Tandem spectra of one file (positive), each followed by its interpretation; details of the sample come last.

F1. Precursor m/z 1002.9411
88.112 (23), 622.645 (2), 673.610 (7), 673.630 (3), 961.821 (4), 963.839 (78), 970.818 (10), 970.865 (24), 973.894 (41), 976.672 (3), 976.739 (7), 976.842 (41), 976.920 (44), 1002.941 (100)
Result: Tentative composition C64H124NO6+. Observed at 11.2 min.

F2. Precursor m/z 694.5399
369.352 (100, C27H45+), 579.534 (16), 690.619 (17)
Result: Likely formula C37H73O8P ([M+NH4]+, ion C37H77NO8P+). This scan alone may not settle the call. Observed at 11.2 min.

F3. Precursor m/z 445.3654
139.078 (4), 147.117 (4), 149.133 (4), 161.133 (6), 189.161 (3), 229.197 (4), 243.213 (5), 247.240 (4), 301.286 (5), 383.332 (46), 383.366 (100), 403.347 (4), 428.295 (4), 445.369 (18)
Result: Low-mass fragments fit 161.133 C12H17+. Candidate ion formulas, none certain: C29H49O3+ (59% of fragment height). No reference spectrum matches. Observed at 11.2 min.

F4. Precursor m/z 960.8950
102.128 (31), 946.878 (92, C60H116NO6+ (loss of CH2)), 960.894 (100, C61H118NO6+ (precursor))
Result: Tentative composition C61H118NO6+. Observed at 10.7 min.

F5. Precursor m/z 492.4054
102.128 (100, C6H16N+), 383.366 (4, C28H47+), 475.305 (5), 478.387 (23, C29H52NO4+ (loss of CH2)), 492.401 (12, C30H54NO4+ (precursor))
Result: Tentative composition C30H54NO4+. Observed at 11.2 min.

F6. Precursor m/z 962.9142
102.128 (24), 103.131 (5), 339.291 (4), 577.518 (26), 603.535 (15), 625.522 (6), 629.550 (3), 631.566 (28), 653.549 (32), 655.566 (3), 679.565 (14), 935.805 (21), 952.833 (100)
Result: Tentative composition C61H120NO6+. Much of the strong signal is not assigned to this ion. Observed at 10.7 min.

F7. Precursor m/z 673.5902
123.114 (1), 135.115 (2), 147.119 (2), 149.131 (2), 161.132 (1), 175.146 (1), 189.167 (1), 203.179 (1), 205.194 (2), 217.201 (2), 219.213 (1), 220.217 (1), 231.203 (1), 233.228 (1, C17H29+), 243.212 (2, C18H27+), 257.230 (2), 259.240 (1), 273.195 (1), 289.288 (1), 291.246 (1), 305.247 (3), 313.292 (2), 369.351 (29), 370.355 (26), 371.294 (1), 371.358 (29), 383.351 (2), 385.310 (2), 397.310 (2), 411.327 (2), 465.370 (1), 479.387 (1), 505.480 (1), 549.481 (3), 671.448 (1), 673.591 (100, C45H78NaO2+ (precursor))
Result: A weak lead: CE 18:1, C45H78O2, [M+Na]+. Observed at 10.6 min.

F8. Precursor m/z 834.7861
161.132 (3), 369.352 (8, C27H45+), 397.382 (100, C29H49+), 537.523 (28, C35H69O3+), 561.522 (18, C37H69O3+), 575.500 (6), 718.649 (18), 834.787 (16, C53H104NO5+ (precursor))
Result: Tentative composition C53H104NO5+. Observed at 10.8 min.

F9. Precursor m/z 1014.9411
102.129 (9), 935.800 (10), 946.871 (12), 1000.923 (100, C64H122NO6+ (loss of CH2)), 1014.937 (39, C65H124NO6+ (precursor))
Result: Tentative composition C65H124NO6+. This scan alone may not settle the call. Observed at 11.0 min.

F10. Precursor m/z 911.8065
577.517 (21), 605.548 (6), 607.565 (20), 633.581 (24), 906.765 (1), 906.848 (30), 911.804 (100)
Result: Ion formula C57H108NaO6+; adduct and structure open. Class: Glycerolipids. Another ion of the same compound would help confirm this. Observed at 11.1 min.

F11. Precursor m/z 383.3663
67.056 (1), 69.071 (1), 81.071 (3, C6H9+), 83.087 (1), 93.071 (2, C7H9+), 95.086 (3, C7H11+), 97.102 (1, C7H13+), 105.071 (2, C8H9+), 107.086 (2, C8H11+), 109.102 (3, C8H13+), 119.085 (3, C9H11+), 121.102 (2, C9H13+), 123.116 (1, C9H15+), 133.101 (3, C10H13+), 135.117 (7, C10H15+), 145.100 (1, C11H13+), 147.117 (11, C11H15+), 149.132 (4, C11H17+), 159.115 (1), 161.132 (12, C12H17+), 163.148 (2, C12H19+), 173.132 (2, C13H17+), 175.148 (6, C13H19+), 189.163 (3, C14H21+), 201.163 (3, C15H21+), 203.179 (3, C15H23+), 215.179 (2, C16H23+), 217.195 (1, C16H25+), 229.195 (2, C17H25+), 243.212 (4, C18H27+), 247.243 (2, C18H31+), 257.228 (2, C19H29+), 273.257 (2, C20H33+), 287.275 (1, C21H35+ (loss of C7H12)), 301.290 (2, C22H37+ (loss of C6H10)), 383.367 (100, C28H47+ (precursor))
Result: Ion formula C28H47+; adduct and structure open. Class: Steroids and steroid derivatives. Observed at 10.9 min.
Chance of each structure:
  0.30 Campesterol, CC(C)C(C)CCC(C)C1CCC2C3CC=C4CC(O)CCC4(C)C3CCC12C as [M+H-H2O]+
  0.04 6alpha-hydroxycampestanol, CC(C)C(C)CCC(C)C1CCC2C3CC(O)C4CC(O)CCC4(C)C3CCC12C as [M+H-2H2O]+
  0.66 not listed

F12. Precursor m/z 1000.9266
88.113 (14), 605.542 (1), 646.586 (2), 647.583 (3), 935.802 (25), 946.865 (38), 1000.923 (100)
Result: Tentative composition C64H122NO6+. Observed at 10.9 min.

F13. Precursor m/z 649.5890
147.117 (3), 161.132 (6, C12H17+), 175.147 (3), 243.209 (3), 301.292 (3), 361.312 (11, C24H41O2+), 369.354 (23, C27H45+), 373.310 (8, C25H41O2+), 383.367 (98, C28H47+), 649.592 (100, C45H77O2+ (precursor))
Result: Likely the lipid CE 18:2 (C45H76O2, [M+H]+). Observed at 10.8 min.

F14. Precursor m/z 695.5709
147.117 (5, C11H15+), 161.133 (4), 162.137 (3), 175.148 (3), 260.245 (3), 327.226 (4), 369.351 (42), 370.355 (100), 371.358 (62), 580.535 (4), 692.627 (19), 695.572 (89, C47H76NaO2+ (precursor))
Result: A weak lead: CE 20:4, C47H76O2, [M+Na]+. Observed at 10.6 min.

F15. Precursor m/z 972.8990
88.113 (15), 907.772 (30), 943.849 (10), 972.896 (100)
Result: Tentative composition C62H118NO6+. This scan alone may not settle the call. Observed at 10.7 min.

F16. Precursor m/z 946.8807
88.113 (21), 577.513 (1), 578.520 (1), 603.530 (3), 604.537 (9), 605.543 (15), 606.545 (13, C38H72NO4+), 607.556 (2), 608.562 (1, C38H74NO4+), 631.555 (1), 632.562 (1, C40H74NO4+), 888.803 (1, C56H106NO6+ (loss of C4H10)), 905.828 (11), 946.880 (100, C60H116NO6+ (precursor))
Result: Tentative composition C60H116NO6+. Observed at 10.7 min.

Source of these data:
Source: Mus musculus
Treatment: maternal Mediterranean diet plus BPA
Material: plasma
Time: 10 months
Title: Metabolomics Workbench ST000670 - GNPS - Exposure to high fat diets and bisphenol
Repository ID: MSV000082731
